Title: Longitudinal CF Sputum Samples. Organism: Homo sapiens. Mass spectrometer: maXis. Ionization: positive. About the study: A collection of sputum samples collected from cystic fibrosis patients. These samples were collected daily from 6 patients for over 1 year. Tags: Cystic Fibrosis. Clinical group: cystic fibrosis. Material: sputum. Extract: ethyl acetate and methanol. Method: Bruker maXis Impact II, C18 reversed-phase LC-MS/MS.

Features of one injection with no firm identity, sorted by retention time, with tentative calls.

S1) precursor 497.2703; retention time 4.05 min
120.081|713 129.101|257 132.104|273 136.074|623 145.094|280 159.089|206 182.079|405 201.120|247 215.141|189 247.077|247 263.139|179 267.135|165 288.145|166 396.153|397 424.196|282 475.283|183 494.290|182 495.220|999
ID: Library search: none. No confident formula. By mass alone: 120.081 C8H10N+.

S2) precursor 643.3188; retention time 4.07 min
113.072|119 115.089|166 120.086|99 129.101|102 [C6H13N2O+] 155.081|91 [C7H11N2O2+] 159.092|281 [C10H11N2+] 187.087|113 [C11H11N2O+] 188.068|252 [C7H6N7+] 205.097|337 [C11H13N2O2+] 229.152|131 263.137|181 283.141|95 [C13H15N8+] 318.178|140 326.144|999 [C13H20N5O5+] 327.148|131 394.206|129 [C18H28N5O5+] 396.219|182 [C13H30N7O7+] 439.226|102 [C14H31N8O8+]
ID: Best ion formula, uncertain: C30H43N8O8+.

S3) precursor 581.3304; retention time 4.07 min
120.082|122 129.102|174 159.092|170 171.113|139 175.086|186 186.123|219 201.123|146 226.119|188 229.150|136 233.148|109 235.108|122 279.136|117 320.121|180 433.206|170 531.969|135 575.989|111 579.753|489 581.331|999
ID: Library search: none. No confident formula. By mass alone: 171.113 C8H15N2O2+, 159.092 C10H11N2+, 129.102 C6H13N2O+.

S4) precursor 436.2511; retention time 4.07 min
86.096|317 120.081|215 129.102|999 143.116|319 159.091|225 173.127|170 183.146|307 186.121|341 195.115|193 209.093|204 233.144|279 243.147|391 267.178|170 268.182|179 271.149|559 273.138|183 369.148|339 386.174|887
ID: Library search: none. No confident formula. By mass alone: 159.091 C10H11N2+, 129.102 C6H13N2O+, 120.081 C8H10N+, 86.096 C5H12N+.

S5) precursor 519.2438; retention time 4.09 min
86.096|157 [C5H12N+] 110.073|118 120.081|999 [C8H10N+] 121.085|130 129.101|88 136.075|242 [C8H10NO+] 143.117|130 [C7H15N2O+] 159.091|66 [C10H11N2+] 195.075|135 [C9H11N2O3+] 197.126|70 213.085|107 215.140|119 [C13H17N3+•] 235.118|127 [C11H15N4O2+] 241.078|120 [C5H13N4O7+] 243.131|70 265.117|112 [C13H17N2O4+] 279.167|137 287.133|112
ID: Best ion formula, uncertain: C25H35N4O8+. A better scan would help confirm this.
Possible structures for C25H36N4O9 [M+H-H2O]+ (probability): CCC(C)C(NC(=O)C(CCC(=O)O)NC(=O)C(CCC(=O)O)NC(=O)C(N)Cc1ccccc1)C(=O)O, p=11%; something else, p=89%

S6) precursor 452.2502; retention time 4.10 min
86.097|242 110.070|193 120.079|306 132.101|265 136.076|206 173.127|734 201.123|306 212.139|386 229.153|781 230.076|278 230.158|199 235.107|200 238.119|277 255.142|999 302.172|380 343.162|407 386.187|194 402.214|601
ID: Best ion formula, uncertain: C20H38NO10+. This spectrum alone may not be enough to confirm it.

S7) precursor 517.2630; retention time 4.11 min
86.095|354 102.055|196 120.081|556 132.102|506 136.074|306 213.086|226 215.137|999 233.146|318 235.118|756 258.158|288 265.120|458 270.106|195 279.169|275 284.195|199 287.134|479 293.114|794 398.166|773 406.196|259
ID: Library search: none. No confident formula. By mass alone: 132.102 C6H14NO2+, 120.081 C8H10N+, 102.055 C4H8NO2+.

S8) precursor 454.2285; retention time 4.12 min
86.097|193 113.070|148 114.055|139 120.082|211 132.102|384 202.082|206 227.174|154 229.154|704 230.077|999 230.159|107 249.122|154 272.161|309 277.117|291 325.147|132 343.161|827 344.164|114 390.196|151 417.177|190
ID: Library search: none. No confident formula. By mass alone: 132.102 C6H14NO2+, 114.055 C5H8NO2+, 86.097 C5H12N+.

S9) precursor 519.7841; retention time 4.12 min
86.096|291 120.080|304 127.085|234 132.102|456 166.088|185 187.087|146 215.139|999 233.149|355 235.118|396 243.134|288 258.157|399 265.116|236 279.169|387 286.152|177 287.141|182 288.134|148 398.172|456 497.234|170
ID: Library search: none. No confident formula. By mass alone: 132.102 C6H14NO2+, 120.080 C8H10N+, 86.096 C5H12N+.

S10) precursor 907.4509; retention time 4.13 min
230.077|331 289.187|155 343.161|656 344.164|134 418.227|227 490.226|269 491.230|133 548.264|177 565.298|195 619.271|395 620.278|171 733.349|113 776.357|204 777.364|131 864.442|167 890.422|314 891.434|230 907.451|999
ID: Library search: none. No confident formula. Mass differences fit NH3 to 890.422, HNCO to 864.442.

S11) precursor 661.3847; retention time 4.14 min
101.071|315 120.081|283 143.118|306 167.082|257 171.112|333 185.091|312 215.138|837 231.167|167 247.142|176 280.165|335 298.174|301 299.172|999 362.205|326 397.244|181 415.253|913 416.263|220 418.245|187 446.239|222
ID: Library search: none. No confident formula. By mass alone: 171.112 C8H15N2O2+, 143.118 C7H15N2O+, 120.081 C8H10N+, 101.071 C4H9N2O+.

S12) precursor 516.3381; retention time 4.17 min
86.096|548 [C5H12N+] 120.080|286 [C8H10N+] 129.103|281 [C6H13N2O+] 136.076|205 [C8H10NO+] 143.117|819 [C7H15N2O+] 155.081|270 [C7H11N2O2+] 159.091|335 [C10H11N2+] 169.134|257 [C9H17N2O+] 171.112|999 [C8H15N2O2+] 173.127|461 [C8H17N2O2+] 187.086|193 [C11H11N2O+] 199.179|274 [C11H23N2O+] 201.121|337 215.137|867 233.150|445 [C10H21N2O4+] 284.193|356 [C9H26N5O5+] 288.131|223 [C12H20N2O6+•] 367.235|251
ID: Best ion formula, uncertain: C24H46N5O7+.

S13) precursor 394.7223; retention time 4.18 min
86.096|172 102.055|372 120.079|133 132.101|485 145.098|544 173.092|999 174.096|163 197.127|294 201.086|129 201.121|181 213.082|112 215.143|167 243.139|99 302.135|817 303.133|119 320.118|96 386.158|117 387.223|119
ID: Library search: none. No confident formula. By mass alone: 173.092 C7H13N2O3+, 102.055 C4H8NO2+, 86.096 C5H12N+.

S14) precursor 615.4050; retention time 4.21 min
104.052|296 120.078|499 129.102|975 [C6H13N2O+] 171.079|172 [C12H11O+] 197.127|194 [C8H15N5O+•] 225.123|999 [C11H17N2O3+] 229.157|331 [C16H21O+] 242.184|474 243.133|881 [C11H19N2O4+] 243.163|259 243.187|309 260.195|784 [C12H26N3O3+] 263.137|293 [C12H17N5O2+•] 296.193|286 298.174|203 [C14H24N3O4+] 356.219|215 [C19H32O6+•] 357.224|254 [C15H29N6O4+] 615.406|618 [C29H55N6O8+ precursor]
ID: Ion C29H55N6O8+, likely [M+H]+ of C29H54N6O8; structure open. A better scan would help confirm this.

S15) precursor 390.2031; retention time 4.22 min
86.095|184 110.069|205 115.084|191 119.045|81 [C3H7N2O3+] 120.081|999 [C8H10N+] 121.085|111 136.076|507 137.081|109 140.053|81 143.081|308 [C6H11N2O2+] 166.087|257 [C9H12NO2+] 170.061|86 173.096|82 [C12H13O+] 197.128|304 [C10H17N2O2+] 199.084|99 215.151|84 221.093|95 242.148|109
ID: Best ion formula, uncertain: C20H28N3O5+. A better scan would help confirm this.
Possible structures for C20H29N3O6 [M+H-H2O]+ (probability): Phe-Glu-Ile, CCC(C)C(NC(=O)C(CCC(=O)O)NC(=O)C(N)Cc1ccccc1)C(=O)O, p=23%; Phe-Leu-Glu, CC(C)CC(NC(=O)C(N)Cc1ccccc1)C(=O)NC(CCC(=O)O)C(=O)O, p=3%; Phe-Glu-Leu, CC(C)CC(NC(=O)C(CCC(=O)O)NC(=O)C(N)Cc1ccccc1)C(=O)O, p=3%; something else, p=71%
